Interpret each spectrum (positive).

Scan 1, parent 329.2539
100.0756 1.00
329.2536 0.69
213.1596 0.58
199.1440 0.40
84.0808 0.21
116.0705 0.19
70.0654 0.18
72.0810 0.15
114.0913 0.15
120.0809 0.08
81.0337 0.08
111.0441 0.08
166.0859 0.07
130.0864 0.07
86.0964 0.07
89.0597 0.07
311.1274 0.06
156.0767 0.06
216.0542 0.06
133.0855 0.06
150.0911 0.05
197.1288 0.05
Tentative formulas, best first: C16H33N4O3+ (94% of fragment height). Top candidate: [M+H]+ of C16H32N4O3. Under C16H33N4O3+: assigned ions: 213.1596 C11H21N2O2+, 199.1440 C10H19N2O2+, 197.1288 C10H17N2O2+, 166.0859 C9H12NO2+, 156.0767 C6H10N3O2+, 150.0911 C9H12NO+, 130.0864 C6H12NO2+, 120.0809 C8H10N+, 116.0705 C5H10NO2+, 114.0913 C6H12NO+, 111.0441 C6H7O2+, 100.0756 C5H10NO+, 86.0964 C5H12N+, 84.0808 C5H10N+, 81.0337 C5H5O+, 72.0810 C4H10N+, 70.0654 C4H8N+. Eluted at 29 s.

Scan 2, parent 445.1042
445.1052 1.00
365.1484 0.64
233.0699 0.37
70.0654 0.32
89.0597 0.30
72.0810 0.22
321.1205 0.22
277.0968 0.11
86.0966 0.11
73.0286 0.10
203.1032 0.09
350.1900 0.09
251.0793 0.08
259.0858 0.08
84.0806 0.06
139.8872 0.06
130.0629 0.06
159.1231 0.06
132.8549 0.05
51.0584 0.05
Precursor loses SO3 to 365.1484. By mass alone: 159.1231 C6H15N4O+, 89.0597 C4H9O2+, 86.0966 C5H12N+, 84.0806 C5H10N+, 73.0286 C3H5O2+, 72.0810 C4H10N+, 70.0654 C4H8N+. Possible markers: 89.0597 (polyethylene glycol unit), 86.0966 (leucine or isoleucine immonium), 70.0654 (proline immonium). Eluted at 69 s.

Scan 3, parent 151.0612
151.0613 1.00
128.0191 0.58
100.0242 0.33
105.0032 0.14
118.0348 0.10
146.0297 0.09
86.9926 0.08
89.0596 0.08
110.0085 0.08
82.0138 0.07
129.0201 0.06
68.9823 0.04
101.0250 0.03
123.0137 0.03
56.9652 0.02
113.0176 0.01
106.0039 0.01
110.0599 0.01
Ion formula probably C6H7N4O+. This spectrum alone may not be enough to confirm it. Eluted at 27 s.

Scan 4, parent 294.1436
120.0807 1.00 C8H10N+ (loss of C6H10N2O4)
86.0965 0.82 C5H12N+
70.0654 0.45 C4H8N+
114.0549 0.35 C5H8NO2+ (loss of C9H12N2O2)
96.0444 0.34 C5H6NO+ (loss of C9H14N2O3)
166.0862 0.34 C9H12NO2+ (loss of C5H8N2O2)
276.1342 0.32 C14H18N3O3+ (loss of H2O)
84.0808 0.31 C5H10N+
84.0445 0.27 C4H6NO+
116.0705 0.25 C5H10NO2+ (loss of C9H10N2O2)
81.0336 0.25 C5H5O+
83.0605 0.24 C4H7N2+
177.1022 0.24 C10H13N2O+ (loss of C4H7NO3)
231.1133 0.22 C13H15N2O2+ (loss of CH5NO2)
266.0696 0.21
136.0757 0.19 C8H10NO+ (loss of C6H10N2O3)
130.0864 0.15 C6H12NO2+ (loss of C8H8N2O2)
277.1165 0.15
248.0592 0.15
72.0810 0.14 C4H10N+
129.1019 0.12 C6H13N2O+ (loss of C8H7NO3)
182.0803 0.12 C9H12NO3+ (loss of C5H8N2O)
[M+H]+ of C14H19N3O4; a weak lead is Gln-Phe, NC(=O)CCC(N)C(=O)NC(Cc1ccccc1)C(=O)O or something close to it. Class: Carboxylic acids and derivatives. Confidence 0.51. Eluted at 60 s.
Ranked candidates for C14H19N3O4 [M+H]+: Gln-Phe, NC(=O)CCC(N)C(=O)NC(Cc1ccccc1)C(=O)O, p=0.42 | Phe-Gln, NC(=O)CCC(NC(=O)C(N)Cc1ccccc1)C(=O)O, p=0.03 | not listed, p=0.55

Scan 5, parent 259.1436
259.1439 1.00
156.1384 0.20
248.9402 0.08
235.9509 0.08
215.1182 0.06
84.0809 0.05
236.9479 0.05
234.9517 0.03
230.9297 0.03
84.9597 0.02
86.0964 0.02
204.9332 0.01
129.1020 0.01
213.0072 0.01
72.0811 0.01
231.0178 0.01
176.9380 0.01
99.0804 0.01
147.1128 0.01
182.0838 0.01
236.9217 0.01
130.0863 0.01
Ion formula probably C15H19N2O2+. Eluted at 102 s.

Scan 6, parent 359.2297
87.0441 1.00 C4H7O2+
72.0811 0.72 C4H10N+
86.0964 0.60 C5H12N+
196.1443 0.58 C10H18N3O+ (loss of C6H13NO4)
89.0597 0.50 C4H9O2+
103.0390 0.46 C4H7O3+
118.0862 0.44 C5H12NO2+
197.1282 0.41 C10H17N2O2+ (loss of C6H14N2O3)
133.0860 0.28
131.0700 0.25 C6H11O3+
70.0654 0.24 C4H8N+
143.1180 0.19 C7H15N2O+
214.1547 0.18 C10H20N3O2+ (loss of C6H11NO3)
129.0656 0.17 C5H9N2O2+
297.1550 0.16 C13H21N4O4+ (loss of C3H10O)
84.0808 0.15 C5H10N+
116.0705 0.15 C5H10NO2+
341.2177 0.15 C16H29N4O4+ (loss of H2O)
83.0605 0.15 C4H7N2+
84.0445 0.14 C4H6NO+
217.0387 0.14
189.1231 0.14 C8H17N2O3+ (loss of C8H14N2O2)
C16H31N4O5+; most likely C16H30N4O5 as [M+H]+. No structure assigned. This scan alone may not settle the call. Confidence 0.77. Eluted at 97 s.
Ranked candidates for C16H30N4O5 [M+H]+: Gln-Val-Leu, CC(C)CC(NC(=O)C(NC(=O)C(N)CCC(N)=O)C(C)C)C(=O)O, p=0.13 | Gln-Val-Ile, CCC(C)C(NC(=O)C(NC(=O)C(N)CCC(N)=O)C(C)C)C(=O)O, p=0.07 | Gln-Leu-Val, CC(C)CC(NC(=O)C(N)CCC(N)=O)C(=O)NC(C(=O)O)C(C)C, p=0.04 | not listed, p=0.76

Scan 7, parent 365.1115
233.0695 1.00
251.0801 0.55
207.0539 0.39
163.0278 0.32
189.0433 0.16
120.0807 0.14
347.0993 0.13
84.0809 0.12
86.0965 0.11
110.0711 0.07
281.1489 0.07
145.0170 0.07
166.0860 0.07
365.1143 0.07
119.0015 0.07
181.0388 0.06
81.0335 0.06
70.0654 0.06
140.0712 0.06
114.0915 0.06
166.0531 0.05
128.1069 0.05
Precursor loses C5H8O4 to 233.0695. By mass alone: 140.0712 C7H10NO2+, 120.0807 C8H10N+, 114.0915 C6H12NO+, 110.0711 C5H8N3+, 86.0965 C5H12N+, 84.0809 C5H10N+, 81.0335 C5H5O+, 70.0654 C4H8N+. Tentative formulas, best first: C12H21N4O7S+ (92% of fragment height). Eluted at 28 s.

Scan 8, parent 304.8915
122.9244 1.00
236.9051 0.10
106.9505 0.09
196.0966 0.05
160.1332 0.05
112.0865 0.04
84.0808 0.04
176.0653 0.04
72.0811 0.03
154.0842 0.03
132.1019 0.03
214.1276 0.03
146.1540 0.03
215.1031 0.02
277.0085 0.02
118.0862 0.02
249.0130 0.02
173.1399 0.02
Reads as inorganic or metal-containing ion. Confidence 0.80. Eluted at 19 s.

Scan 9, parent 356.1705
356.1708 1.00 C17H26NO7+ precursor
161.1284 0.38
142.0862 0.36 C7H12NO2+
81.0336 0.32 C5H5O+
277.0950 0.29 C14H15NO5+•
84.0809 0.24 C5H10N+
70.0654 0.22 C4H8N+
320.1488 0.22 C17H22NO5+ (loss of 2 H2O)
230.1176 0.19 C14H16NO2+ (loss of C3H10O5)
110.0713 0.19
150.0912 0.18 C9H12NO+
123.0439 0.16 C7H7O2+
144.1018 0.16 C7H14NO2+
116.0705 0.15 C5H10NO2+
232.1180 0.13 C10H18NO5+ (loss of C7H8O2)
261.1306 0.12
233.0696 0.11
62.0605 0.11 C2H8NO+
98.0964 0.11 C6H12N+
153.0547 0.11 C8H9O3+
338.1596 0.10 C17H24NO6+ (loss of H2O)
74.0602 0.10 C3H8NO+
Ion formula probably C17H26NO7+. This scan alone may not settle the call. Confidence 0.79. Eluted at 30 s.

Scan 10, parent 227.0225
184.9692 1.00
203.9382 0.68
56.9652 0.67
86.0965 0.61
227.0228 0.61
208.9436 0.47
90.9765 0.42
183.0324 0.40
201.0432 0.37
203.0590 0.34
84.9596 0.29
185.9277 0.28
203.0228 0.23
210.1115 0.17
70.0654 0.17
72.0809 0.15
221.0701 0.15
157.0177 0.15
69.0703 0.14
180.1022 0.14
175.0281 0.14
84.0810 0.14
Precursor loses CO2 to 183.0324. By mass alone: 69.0703 C5H9+. Eluted at 102 s.

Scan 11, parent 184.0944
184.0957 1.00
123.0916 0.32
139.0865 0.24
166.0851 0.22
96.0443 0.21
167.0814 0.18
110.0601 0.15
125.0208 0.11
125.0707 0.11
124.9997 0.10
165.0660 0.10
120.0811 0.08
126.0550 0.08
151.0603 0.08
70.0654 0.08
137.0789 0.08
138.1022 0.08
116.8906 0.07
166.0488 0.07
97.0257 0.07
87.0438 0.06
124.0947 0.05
Ion formula probably C7H15NNaO3+. This scan alone may not settle the call. Eluted at 16 s.

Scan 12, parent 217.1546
72.0810 1.00 C4H10N+ (loss of C6H11NO3)
84.0808 0.68 C5H10N+ (loss of C5H11NO3)
129.1021 0.64 C6H13N2O+ (loss of C4H8O2)
130.0862 0.32 C6H12NO2+ (loss of C4H9NO)
217.1544 0.22 C10H21N2O3+ precursor
147.1127 0.21 C6H15N2O2+ (loss of C4H6O)
116.0705 0.13 C5H10NO2+ (loss of C5H11NO)
154.1225 0.10 C9H16NO+ (loss of CH5NO2)
71.0494 0.07 C4H7O+ (loss of C6H14N2O2)
86.0964 0.06 C5H12N+ (loss of C5H9NO3)
84.9597 0.06
200.1279 0.05 C10H18NO3+ (loss of NH3)
55.0547 0.05 C4H7+ (loss of C6H14N2O3)
70.0654 0.05 C4H8N+ (loss of C6H13NO3)
181.1333 0.05 C10H17N2O+ (loss of 2 H2O)
74.0602 0.05 C3H8NO+ (loss of C7H13NO2)
87.0441 0.05 C4H7O2+ (loss of C6H14N2O)
200.0765 0.05
199.1438 0.04 C10H19N2O2+ (loss of H2O)
118.0861 0.04
189.0604 0.03
90.0549 0.03
[M+H]+ of C10H20N2O3; best candidate, uncertain: Lys-C4:0, CCCC(=O)NC(CCCCN)C(=O)O. Confidence 0.55. Eluted at 22 s.
Ranked candidates for C10H20N2O3 [M+H]+: Lys-C4:0, CCCC(=O)NC(CCCCN)C(=O)O, p=0.55 | C4:0 N-Acyl Lysine, CCCC(=O)NCCCCC(N)C(=O)O, p=0.04 | not listed, p=0.41

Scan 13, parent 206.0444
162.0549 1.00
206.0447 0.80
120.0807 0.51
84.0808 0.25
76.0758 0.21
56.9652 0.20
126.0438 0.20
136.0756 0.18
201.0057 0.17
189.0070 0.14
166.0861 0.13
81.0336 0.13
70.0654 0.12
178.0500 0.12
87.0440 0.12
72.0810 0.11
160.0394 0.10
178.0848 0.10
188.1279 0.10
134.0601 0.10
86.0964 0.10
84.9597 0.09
The ion is C10H8NO4+. Eluted at 31 s.

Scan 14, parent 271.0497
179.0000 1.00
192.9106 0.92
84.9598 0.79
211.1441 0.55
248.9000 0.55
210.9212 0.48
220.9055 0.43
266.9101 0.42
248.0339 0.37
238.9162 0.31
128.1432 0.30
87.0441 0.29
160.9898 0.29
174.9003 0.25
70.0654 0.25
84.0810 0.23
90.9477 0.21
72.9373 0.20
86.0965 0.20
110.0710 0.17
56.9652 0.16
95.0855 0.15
Probably not a sample metabolite as such: iron adduct ion, FeC7H20N2O3Cl+. Confidence 0.78. Eluted at 60 s.

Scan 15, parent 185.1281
126.0913 1.00 C7H12NO+ (loss of C2H5NO)
84.9598 0.75
126.0549 0.59 C6H8NO2+ (loss of C3H9N)
83.0856 0.29 C6H11+ (loss of C3H6N2O2)
84.0445 0.22 C4H6NO+ (loss of C5H11NO)
185.1281 0.22 C9H17N2O2+ precursor
102.9702 0.15
144.0655 0.14
55.0547 0.13 C4H7+ (loss of C5H10N2O2)
143.9967 0.13
56.9652 0.11
138.1026 0.10
162.0073 0.09
168.1018 0.08 C9H14NO2+ (loss of NH3)
98.0601 0.07 C5H8NO+ (loss of C4H9NO)
120.9807 0.07
124.0394 0.06
140.1432 0.06
117.9798 0.05
174.9851 0.05
127.0948 0.05
70.0654 0.05 C4H8N+ (loss of C5H9NO2)
Ion formula probably C9H17N2O2+. This spectrum alone may not be enough to confirm it. Confidence 0.75. Eluted at 91 s.

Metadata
Organism: Homo sapiens
Instrument: Q Exactive
Study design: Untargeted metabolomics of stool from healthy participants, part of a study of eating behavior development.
Method: C18 RP-UHPLC, Q Exactive, positive mode
Extract: ethanol-water (9:1)
Material: stool
Clinical group: healthy
Study: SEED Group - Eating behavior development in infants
